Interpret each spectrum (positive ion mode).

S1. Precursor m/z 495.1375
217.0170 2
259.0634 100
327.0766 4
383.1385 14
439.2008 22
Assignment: Tentative formulas, best first: C20H28N2NaO9S+ 0.11. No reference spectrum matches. Retention 89.1 min.

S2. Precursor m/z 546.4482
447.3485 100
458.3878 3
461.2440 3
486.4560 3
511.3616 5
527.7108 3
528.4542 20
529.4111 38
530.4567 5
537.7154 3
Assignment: Tentative composition C34H60NO4+. Retention 88.0 min.

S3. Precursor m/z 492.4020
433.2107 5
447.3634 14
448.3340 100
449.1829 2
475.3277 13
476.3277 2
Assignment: Tentative composition C30H54NO4+. This scan alone may not settle the call. Some main peaks are unassigned, so the spectrum may be mixed. Retention 89.6 min.

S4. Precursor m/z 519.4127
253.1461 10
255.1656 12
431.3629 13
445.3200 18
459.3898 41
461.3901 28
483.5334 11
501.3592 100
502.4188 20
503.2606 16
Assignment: Tentative composition C31H55N2O4+. This scan alone may not settle the call. Retention 87.1 min.

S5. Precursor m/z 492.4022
433.3260 5
447.4684 12
448.3405 100 C27H46NO4+ loss of C3H8
449.1663 2
457.3698 2
475.3842 14
Assignment: Tentative composition C30H54NO4+. This scan alone may not settle the call. Estimated probability 0.76. Retention 87.7 min.

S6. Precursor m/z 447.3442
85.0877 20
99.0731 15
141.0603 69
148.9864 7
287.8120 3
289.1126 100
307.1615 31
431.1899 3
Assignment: Tentative composition C28H47O4+. This scan alone may not settle the call. Some main peaks are unassigned, so the spectrum may be mixed. Retention 88.6 min.

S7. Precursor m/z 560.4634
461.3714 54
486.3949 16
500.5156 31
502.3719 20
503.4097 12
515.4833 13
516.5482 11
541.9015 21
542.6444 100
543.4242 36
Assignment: Tentative composition C35H62NO4+. This scan alone may not settle the call. Some main peaks are unassigned, so the spectrum may be mixed. Retention 87.7 min.

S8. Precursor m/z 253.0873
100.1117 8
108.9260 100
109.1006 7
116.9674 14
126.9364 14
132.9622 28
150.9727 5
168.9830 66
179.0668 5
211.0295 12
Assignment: Small ions: 109.1006 C8H13+. Formula: undetermined. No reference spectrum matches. Retention 88.2 min.

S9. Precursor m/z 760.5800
183.9991 100 C3H7NO6P+
281.0541 9
283.1061 6
431.1429 7
504.2704 7
505.2012 17
700.7581 5
742.1143 6
742.8232 17
743.6218 9
Assignment: A weak lead: PC 34:1, C42H82NO8P, [M+H]+. Estimated probability 0.58. Retention 88.9 min.

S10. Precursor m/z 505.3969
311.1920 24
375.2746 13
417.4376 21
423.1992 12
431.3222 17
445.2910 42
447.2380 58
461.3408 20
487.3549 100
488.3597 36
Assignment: Tentative composition C30H53N2O4+. This scan alone may not settle the call. Some main peaks are unassigned, so the spectrum may be mixed. Retention 89.0 min.

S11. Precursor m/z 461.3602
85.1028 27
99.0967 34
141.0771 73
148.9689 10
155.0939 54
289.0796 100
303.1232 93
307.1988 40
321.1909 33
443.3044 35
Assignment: Tentative composition C29H49O4+. This scan alone may not settle the call. Some main peaks are unassigned, so the spectrum may be mixed. Retention 89.7 min.

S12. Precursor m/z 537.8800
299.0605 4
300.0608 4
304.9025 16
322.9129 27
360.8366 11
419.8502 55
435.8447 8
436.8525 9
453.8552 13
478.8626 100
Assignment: Reads as inorganic or metal-containing ion. Estimated probability 0.80. Retention 89.4 min.

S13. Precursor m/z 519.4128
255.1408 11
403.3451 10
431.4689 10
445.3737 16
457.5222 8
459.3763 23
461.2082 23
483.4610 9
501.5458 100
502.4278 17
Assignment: Tentative composition C31H55N2O4+. This scan alone may not settle the call. Some main peaks are unassigned, so the spectrum may be mixed. Retention 89.2 min.

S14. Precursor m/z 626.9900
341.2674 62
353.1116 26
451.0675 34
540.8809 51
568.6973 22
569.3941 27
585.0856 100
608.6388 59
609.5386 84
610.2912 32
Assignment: Reads as inorganic or metal-containing ion. This scan alone may not settle the call. Estimated probability 0.78. Retention 87.2 min.

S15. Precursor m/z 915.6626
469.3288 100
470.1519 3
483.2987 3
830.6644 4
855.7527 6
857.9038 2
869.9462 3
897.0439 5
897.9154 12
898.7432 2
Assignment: Tentative composition C56H92NaO8+. Estimated probability 0.58. Retention 89.7 min.

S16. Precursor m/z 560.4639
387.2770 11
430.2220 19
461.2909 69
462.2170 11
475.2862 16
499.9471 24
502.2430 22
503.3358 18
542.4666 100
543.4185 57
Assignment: Tentative composition C35H62NO4+. This scan alone may not settle the call. Some main peaks are unassigned, so the spectrum may be mixed. Retention 88.8 min.

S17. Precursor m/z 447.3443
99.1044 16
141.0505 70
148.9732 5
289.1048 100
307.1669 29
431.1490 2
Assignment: Tentative composition C28H47O4+. This scan alone may not settle the call. Some main peaks are unassigned, so the spectrum may be mixed. Retention 87.6 min.

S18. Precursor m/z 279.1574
95.0851 48 C7H11+
107.0851 31 C8H11+
109.1006 43 C8H13+
121.1004 41 C9H13+
123.0797 28 C8H11O+
123.1160 28 C9H15+
137.0953 68 C9H13O+
149.0223 100 C8H5O3+
201.0449 66
219.0556 29
Assignment: Composition C16H23O4+; not identified further. This scan alone may not settle the call. Estimated probability 0.98. Retention 88.4 min.

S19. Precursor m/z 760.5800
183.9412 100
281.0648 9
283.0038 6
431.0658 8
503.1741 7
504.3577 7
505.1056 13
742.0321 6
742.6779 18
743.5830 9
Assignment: Composition C42H83NO8P+; not identified further. Retention 88.0 min.

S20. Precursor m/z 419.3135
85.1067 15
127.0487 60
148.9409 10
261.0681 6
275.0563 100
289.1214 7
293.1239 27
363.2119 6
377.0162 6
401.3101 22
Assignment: Composition C26H43O4+; not identified further. This scan alone may not settle the call. Some main peaks are unassigned, so the spectrum may be mixed. Retention 87.7 min.

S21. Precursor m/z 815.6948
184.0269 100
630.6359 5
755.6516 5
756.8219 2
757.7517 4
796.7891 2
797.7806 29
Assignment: A weak lead: SM 42:1;O2, C47H95N2O6P, [M+H]+. This scan alone may not settle the call. Estimated probability 0.56. Retention 88.1 min.

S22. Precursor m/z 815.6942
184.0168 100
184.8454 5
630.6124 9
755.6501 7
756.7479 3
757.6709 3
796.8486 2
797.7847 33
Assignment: Tentative composition C47H96N2O6P+. Retention 89.1 min.

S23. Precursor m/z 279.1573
95.0852 32 C7H11+
109.1008 36 C8H13+
116.9675 24
121.1006 30 C9H13+
123.0799 24 C8H11O+
123.1164 26 C9H15+
137.0956 44 C9H13O+
149.0226 100 C8H5O3+
221.1135 24
261.2191 40
Assignment: Ion C16H23O4+, likely [M+H]+ of C16H22O4; structure open. Likely class: Benzene and substituted derivatives. Estimated probability 0.86. Retention 87.4 min.
Candidates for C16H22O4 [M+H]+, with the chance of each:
  Dibutyl phthalate, CCCCOC(=O)c1ccccc1C(=O)OCCCC: 0.26
  MEHP, CCCCC(CC)COC(=O)c1ccccc1C(=O)O: 0.09
  Diisobutyl phthalate, CC(C)COC(=O)c1ccccc1C(=O)OCC(C)C: 0.08
  Octyl hydrogen phthalate, CCCCCCCCOC(=O)c1ccccc1C(=O)O: 0.04
  other: 0.53

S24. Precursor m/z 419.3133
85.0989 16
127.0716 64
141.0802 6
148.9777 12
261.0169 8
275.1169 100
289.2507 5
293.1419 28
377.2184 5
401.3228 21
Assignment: Tentative composition C26H43O4+. This scan alone may not settle the call. Some main peaks are unassigned, so the spectrum may be mixed. Retention 88.7 min.

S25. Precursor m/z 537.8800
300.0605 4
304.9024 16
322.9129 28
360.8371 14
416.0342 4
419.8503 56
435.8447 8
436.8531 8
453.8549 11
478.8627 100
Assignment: Reads as inorganic or metal-containing ion. Estimated probability 0.80. Retention 87.3 min.

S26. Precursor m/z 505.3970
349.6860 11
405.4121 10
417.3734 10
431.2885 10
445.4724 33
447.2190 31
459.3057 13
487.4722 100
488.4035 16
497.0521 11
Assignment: Tentative composition C30H53N2O4+. This scan alone may not settle the call. Some main peaks are unassigned, so the spectrum may be mixed. Retention 88.0 min.

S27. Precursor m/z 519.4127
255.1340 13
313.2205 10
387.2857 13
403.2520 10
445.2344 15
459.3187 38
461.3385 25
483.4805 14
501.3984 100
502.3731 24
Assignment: Tentative composition C31H55N2O4+. Retention 88.2 min.

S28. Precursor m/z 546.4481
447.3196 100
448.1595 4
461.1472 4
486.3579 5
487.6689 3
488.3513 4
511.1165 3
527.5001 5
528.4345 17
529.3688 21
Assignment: Tentative composition C34H60NO4+. This scan alone may not settle the call. Some main peaks are unassigned, so the spectrum may be mixed. Retention 89.0 min.

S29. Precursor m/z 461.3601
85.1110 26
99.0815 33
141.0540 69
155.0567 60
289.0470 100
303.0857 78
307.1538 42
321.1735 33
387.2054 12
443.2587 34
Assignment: Composition C29H49O4+; not identified further. This scan alone may not settle the call. Some main peaks are unassigned, so the spectrum may be mixed. Retention 87.6 min.

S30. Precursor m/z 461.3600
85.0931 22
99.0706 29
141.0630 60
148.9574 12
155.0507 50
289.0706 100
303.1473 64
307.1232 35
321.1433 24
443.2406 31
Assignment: Composition C29H49O4+; not identified further. This scan alone may not settle the call. Some main peaks are unassigned, so the spectrum may be mixed. Retention 88.7 min.

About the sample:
Species: Mus musculus
Acquired on: LTQ Orbitrap Velos
Material: lung
Method: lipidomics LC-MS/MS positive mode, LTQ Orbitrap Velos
Time: 4 days
Study: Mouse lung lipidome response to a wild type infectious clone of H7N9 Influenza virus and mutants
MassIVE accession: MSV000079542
